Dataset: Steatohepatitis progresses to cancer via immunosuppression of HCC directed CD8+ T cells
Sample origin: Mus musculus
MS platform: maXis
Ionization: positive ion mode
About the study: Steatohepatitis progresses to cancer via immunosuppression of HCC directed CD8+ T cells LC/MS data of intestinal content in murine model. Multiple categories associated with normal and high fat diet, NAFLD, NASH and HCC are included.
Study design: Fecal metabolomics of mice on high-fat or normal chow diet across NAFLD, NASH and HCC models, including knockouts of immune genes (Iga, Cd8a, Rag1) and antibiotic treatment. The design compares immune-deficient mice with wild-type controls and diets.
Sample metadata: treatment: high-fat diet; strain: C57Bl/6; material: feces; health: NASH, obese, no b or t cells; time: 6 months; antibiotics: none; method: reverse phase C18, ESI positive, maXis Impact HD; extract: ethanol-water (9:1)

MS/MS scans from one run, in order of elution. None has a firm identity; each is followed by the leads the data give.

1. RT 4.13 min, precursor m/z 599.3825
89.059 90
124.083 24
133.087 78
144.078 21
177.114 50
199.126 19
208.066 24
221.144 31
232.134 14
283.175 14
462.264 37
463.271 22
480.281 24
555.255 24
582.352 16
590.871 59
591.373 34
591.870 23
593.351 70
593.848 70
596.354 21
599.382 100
Neutral losses: NH3 to 582.352. By mass alone: 89.059 C4H9O2+. Often a marker: 89.059 (polyethylene glycol unit); isomers are possible.

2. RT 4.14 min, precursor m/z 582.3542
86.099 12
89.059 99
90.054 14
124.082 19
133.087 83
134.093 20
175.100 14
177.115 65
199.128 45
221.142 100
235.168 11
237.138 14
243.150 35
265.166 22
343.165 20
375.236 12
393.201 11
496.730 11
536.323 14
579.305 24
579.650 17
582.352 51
By mass alone: 90.054 C3H8NO2+, 89.059 C4H9O2+. Often a marker: 89.059 (polyethylene glycol unit); isomers are possible.

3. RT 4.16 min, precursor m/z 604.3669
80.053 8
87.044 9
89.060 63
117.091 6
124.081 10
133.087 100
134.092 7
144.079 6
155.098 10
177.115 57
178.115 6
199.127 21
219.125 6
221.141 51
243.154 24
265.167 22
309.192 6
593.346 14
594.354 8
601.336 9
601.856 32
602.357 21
By mass alone: 89.060 C4H9O2+, 87.044 C4H7O2+. Often a marker: 89.060 (polyethylene glycol unit); isomers are possible.

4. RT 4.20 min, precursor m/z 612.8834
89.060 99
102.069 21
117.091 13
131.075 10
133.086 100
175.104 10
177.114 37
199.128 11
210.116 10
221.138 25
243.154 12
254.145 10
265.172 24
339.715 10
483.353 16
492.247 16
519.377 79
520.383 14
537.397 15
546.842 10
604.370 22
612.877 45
By mass alone: 89.060 C4H9O2+. Often a marker: 89.060 (polyethylene glycol unit); isomers are possible.

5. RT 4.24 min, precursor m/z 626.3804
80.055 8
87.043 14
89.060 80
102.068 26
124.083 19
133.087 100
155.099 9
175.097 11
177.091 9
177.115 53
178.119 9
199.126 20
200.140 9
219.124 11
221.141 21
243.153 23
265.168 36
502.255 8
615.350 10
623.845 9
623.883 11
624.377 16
Candidate ion formulas, none certain: C33H57NO8P+ 0.20. By mass alone: 89.060 C4H9O2+, 87.043 C4H7O2+. Often a marker: 89.060 (polyethylene glycol unit); isomers are possible.

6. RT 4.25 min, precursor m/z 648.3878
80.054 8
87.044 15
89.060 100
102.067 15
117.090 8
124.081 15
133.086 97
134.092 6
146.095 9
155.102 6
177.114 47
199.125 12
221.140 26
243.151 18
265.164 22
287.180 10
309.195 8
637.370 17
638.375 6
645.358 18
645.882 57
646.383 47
By mass alone: 89.060 C4H9O2+, 87.044 C4H7O2+. Often a marker: 89.060 (polyethylene glycol unit); isomers are possible.

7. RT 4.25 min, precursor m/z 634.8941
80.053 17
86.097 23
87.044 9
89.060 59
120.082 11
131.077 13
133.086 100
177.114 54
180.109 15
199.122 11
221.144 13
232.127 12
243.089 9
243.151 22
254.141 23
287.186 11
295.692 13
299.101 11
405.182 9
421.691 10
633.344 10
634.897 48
By mass alone: 89.060 C4H9O2+, 87.044 C4H7O2+, 86.097 C5H12N+. Often a marker: 89.060 (polyethylene glycol unit), 86.097 (leucine or isoleucine immonium); isomers are possible.

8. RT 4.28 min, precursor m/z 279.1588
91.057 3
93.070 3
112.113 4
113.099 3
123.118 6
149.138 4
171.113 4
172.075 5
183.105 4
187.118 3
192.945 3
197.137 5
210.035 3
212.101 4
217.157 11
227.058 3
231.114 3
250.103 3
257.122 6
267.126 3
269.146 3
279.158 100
By mass alone: 123.118 C9H15+, 112.113 C7H14N+.

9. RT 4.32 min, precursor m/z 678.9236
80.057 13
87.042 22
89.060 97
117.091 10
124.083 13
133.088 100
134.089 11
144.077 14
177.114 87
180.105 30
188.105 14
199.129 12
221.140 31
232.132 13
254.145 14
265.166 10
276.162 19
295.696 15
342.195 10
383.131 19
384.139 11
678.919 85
By mass alone: 89.060 C4H9O2+, 87.042 C4H7O2+. Often a marker: 89.060 (polyethylene glycol unit); isomers are possible.

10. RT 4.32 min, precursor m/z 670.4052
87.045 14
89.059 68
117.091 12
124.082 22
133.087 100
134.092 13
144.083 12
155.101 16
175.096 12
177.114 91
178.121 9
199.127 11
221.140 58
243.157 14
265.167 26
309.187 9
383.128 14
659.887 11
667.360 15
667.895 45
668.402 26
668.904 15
By mass alone: 89.059 C4H9O2+, 87.045 C4H7O2+. Often a marker: 89.059 (polyethylene glycol unit); isomers are possible.

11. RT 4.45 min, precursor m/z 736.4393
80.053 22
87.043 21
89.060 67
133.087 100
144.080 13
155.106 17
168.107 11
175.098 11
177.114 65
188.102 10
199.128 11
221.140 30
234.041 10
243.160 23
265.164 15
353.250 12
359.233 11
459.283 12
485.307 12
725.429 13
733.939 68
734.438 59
By mass alone: 89.060 C4H9O2+, 87.043 C4H7O2+. Often a marker: 89.060 (polyethylene glycol unit); isomers are possible.

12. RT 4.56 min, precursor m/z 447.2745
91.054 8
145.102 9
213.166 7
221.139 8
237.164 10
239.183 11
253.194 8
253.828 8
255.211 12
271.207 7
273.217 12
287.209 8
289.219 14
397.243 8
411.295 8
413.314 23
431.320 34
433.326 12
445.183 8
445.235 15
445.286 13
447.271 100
Ion formula probably C24H40NaO6+. This scan alone may not settle the call.

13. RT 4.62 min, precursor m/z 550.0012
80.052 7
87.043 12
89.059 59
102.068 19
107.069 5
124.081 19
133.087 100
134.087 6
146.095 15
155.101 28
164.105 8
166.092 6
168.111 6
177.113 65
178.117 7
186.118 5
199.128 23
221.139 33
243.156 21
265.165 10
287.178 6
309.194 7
By mass alone: 107.069 C4H11O3+, 89.059 C4H9O2+, 87.043 C4H7O2+. Often a marker: 89.059 (polyethylene glycol unit); isomers are possible.

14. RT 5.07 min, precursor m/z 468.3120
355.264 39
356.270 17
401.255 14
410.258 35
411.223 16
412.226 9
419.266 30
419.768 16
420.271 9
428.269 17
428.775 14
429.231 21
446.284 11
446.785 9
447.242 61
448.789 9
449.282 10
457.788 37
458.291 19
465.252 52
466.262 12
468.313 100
Unassigned.

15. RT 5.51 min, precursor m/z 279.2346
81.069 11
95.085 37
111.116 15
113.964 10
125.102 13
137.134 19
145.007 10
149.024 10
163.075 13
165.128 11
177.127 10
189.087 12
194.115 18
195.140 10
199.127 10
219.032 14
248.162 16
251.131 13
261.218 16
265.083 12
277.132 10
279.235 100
Ion formula C18H31O2+; adduct and structure open. This scan alone may not settle the call.

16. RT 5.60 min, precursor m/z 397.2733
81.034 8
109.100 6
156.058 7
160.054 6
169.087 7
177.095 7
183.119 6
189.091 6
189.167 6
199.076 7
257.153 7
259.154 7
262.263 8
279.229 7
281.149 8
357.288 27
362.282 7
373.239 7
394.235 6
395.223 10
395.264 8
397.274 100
Ion formula C24H38NaO3+; adduct and structure open. This ion alone may not settle the call.

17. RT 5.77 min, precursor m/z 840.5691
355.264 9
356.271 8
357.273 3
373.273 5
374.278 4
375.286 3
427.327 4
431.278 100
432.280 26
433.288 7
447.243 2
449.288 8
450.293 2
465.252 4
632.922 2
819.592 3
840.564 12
Ion formula probably C48H80NaO10+. What was isolated is the M+1 isotope of that ion.

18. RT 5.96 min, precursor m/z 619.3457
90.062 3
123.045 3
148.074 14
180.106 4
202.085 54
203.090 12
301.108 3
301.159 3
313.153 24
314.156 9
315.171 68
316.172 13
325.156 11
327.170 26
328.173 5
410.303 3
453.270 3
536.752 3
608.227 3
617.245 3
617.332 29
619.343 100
Tentatively Stercobilinogen, CCC1C(=O)NC(Cc2[nH]c(Cc3[nH]c(CC4NC(=O)C(C)C4CC)c(C)c3CCC(=O)O)c(CCC(=O)O)c2C)C1C (C33H48N4O6, [M+Na]+). Likely class: Tetrapyrroles and derivatives.
Fragment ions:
m/z 123.045 C7H7O2+
m/z 148.074 C7H11NNaO+
m/z 619.343 C33H48N4NaO6+ (precursor)
Chance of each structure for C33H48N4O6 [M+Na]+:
Stercobilinogen, CCC1C(=O)NC(Cc2[nH]c(Cc3[nH]c(CC4NC(=O)C(C)C4CC)c(C)c3CCC(=O)O)c(CCC(=O)O)c2C)C1C (0.67)
not listed (0.33)

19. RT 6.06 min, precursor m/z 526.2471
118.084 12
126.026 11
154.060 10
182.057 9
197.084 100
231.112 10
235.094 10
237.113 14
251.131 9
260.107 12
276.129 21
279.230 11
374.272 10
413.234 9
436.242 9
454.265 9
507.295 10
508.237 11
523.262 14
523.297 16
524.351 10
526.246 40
Neutral losses: H2O to 508.237. By mass alone: 118.084 C5H12NO2+.

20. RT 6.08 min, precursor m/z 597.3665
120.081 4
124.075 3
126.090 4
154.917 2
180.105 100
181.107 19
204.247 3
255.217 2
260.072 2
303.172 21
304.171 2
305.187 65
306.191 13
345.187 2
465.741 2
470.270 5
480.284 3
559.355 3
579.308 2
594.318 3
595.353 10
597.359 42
Ion formula C33H49N4O6+; adduct and structure open.

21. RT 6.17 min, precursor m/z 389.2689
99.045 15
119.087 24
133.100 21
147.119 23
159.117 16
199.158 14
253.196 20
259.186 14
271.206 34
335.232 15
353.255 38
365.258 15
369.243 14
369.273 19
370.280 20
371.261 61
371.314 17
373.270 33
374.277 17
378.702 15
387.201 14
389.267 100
Ion formula C24H37O4+; adduct and structure open. Some main peaks are unassigned, so the spectrum may be mixed.

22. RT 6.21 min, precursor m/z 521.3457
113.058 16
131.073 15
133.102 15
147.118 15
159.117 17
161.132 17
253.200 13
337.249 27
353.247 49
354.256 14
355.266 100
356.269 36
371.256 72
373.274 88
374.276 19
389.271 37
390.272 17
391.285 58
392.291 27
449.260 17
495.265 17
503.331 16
Candidate ion formulas, none certain: C25H49N2O9+ 0.11. Neutral losses: H2O to 503.331.
